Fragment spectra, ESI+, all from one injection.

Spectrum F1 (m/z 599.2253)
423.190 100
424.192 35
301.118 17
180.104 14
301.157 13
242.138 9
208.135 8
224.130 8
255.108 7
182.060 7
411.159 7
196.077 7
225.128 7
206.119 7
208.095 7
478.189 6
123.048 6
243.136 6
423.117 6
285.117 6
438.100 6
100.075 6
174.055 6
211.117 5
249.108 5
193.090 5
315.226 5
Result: Tentative composition C30H35N2O11+. Retention 4.0 min.
Ranked candidates for C30H34N2O11 [M+H]+: COc1ccccc1OCCNCC(O)COc1cccc2[nH]c3c(OC4OC(C(=O)O)C(O)C(O)C4O)cccc3c12, p=23%; COc1ccccc1OCCNCC(O)COc1ccc(OC2OC(C(=O)O)C(O)C(O)C2O)c2[nH]c3ccccc3c12, p=11%; not listed, p=66%
Fragment ions: 100.075 C5H10NO+; 174.055 C10H8NO2+; 182.060 C12H8NO+; 208.095 C11H14NO3+; 211.117 C8H19O6+; 225.128 C16H17O+; 242.138 C12H20NO4+; 243.136 C16H19O2+; 249.108 C9H17N2O6+; 255.108 C9H19O8+; 285.117 C10H21O9+; 301.118 C16H17N2O4+; 301.157 C22H21O+; 423.117 C22H19N2O7+ loss of C8H16O4; 423.190 C24H27N2O5+ loss of C6H8O6; 438.100 C19H20NO11+ loss of C11H15N

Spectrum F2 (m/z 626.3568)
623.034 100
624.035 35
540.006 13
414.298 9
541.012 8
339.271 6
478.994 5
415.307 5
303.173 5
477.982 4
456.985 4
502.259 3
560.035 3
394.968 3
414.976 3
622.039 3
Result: Composition C32H52NO11+; not identified further. Some main peaks are unassigned, so the spectrum may be mixed. Retention 4.4 min.

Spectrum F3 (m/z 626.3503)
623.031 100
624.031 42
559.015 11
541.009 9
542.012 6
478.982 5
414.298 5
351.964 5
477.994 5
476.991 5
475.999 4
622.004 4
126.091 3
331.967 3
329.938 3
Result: Composition C32H52NO11+; not identified further. A better scan would help confirm this. Some main peaks are unassigned, so the spectrum may be mixed. Retention 4.4 min.

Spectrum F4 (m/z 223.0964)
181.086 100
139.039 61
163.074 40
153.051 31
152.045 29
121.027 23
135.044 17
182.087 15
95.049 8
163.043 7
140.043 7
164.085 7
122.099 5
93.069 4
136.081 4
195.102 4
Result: Composition C12H15O4+; not identified further. Retention 4.7 min.
Ranked candidates for C12H16O5 [M+H-H2O]+: CMPF, CCCc1oc(CCC(=O)O)c(C(=O)O)c1C, p=30%; not listed, p=70%
Fragment ions: 93.069 C7H9+ loss of C5H6O4; 95.049 C6H7O+ loss of C6H8O3; 135.044 C8H7O2+ loss of C4H8O2; 139.039 C7H7O3+ loss of C5H8O; 163.074 C10H11O2+ loss of C2H4O2; 181.086 C10H13O3+ loss of C2H2O; 195.102 C11H15O3+ loss of CO

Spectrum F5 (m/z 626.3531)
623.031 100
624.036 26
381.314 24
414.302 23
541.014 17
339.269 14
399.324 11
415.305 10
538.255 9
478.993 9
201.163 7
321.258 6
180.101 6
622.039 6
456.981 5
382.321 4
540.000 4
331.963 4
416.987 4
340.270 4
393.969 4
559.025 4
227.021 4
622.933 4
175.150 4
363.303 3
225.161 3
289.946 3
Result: Tentative composition C32H52NO11+. Some main peaks are unassigned, so the spectrum may be mixed. Retention 5.0 min.

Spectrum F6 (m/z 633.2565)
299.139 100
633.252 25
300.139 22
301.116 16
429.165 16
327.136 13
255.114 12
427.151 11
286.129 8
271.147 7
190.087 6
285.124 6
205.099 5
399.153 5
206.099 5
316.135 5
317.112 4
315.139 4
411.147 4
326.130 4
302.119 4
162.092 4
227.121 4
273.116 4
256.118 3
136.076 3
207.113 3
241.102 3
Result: Tentative composition C33H37N4O9+. Retention 5.1 min.
Fragment ions: 255.114 C15H15N2O2+; 271.147 C21H19+; 285.124 C16H17N2O3+; 286.129 C13H20NO6+; 299.139 C17H19N2O3+; 301.116 C16H17N2O4+; 316.135 C9H22N3O9+; 317.112 C16H17N2O5+; 399.153 C21H23N2O6+; 633.252 precursor

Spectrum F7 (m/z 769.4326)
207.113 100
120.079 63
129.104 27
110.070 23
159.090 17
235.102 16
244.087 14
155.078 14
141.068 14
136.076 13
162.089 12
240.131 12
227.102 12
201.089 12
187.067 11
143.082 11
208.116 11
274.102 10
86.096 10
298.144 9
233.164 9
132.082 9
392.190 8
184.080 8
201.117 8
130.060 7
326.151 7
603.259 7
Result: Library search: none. No confident formula. Small ions: 136.076 C8H10NO+, 86.096 C5H12N+. Retention 5.2 min.

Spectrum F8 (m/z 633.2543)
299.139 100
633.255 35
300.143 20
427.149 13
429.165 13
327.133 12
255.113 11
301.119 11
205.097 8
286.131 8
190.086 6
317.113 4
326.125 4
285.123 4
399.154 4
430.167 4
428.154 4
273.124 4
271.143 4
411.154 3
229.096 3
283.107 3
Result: Tentative composition C33H37N4O9+. Retention 5.2 min.
Fragment ions: 190.086 C11H12NO2+; 205.097 C11H13N2O2+; 255.113 C15H15N2O2+; 285.123 C16H17N2O3+; 286.131 C19H16N3+; 299.139 C17H19N2O3+; 301.119 C16H17N2O4+; 317.113 C16H17N2O5+; 327.133 C18H19N2O4+; 399.154 C21H23N2O6+; 427.149 C22H23N2O7+; 633.255 precursor

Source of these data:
Sample origin: Homo sapiens
Instrument: maXis
Material: plasma
Dataset: S aureus infection biomarkers
Accession: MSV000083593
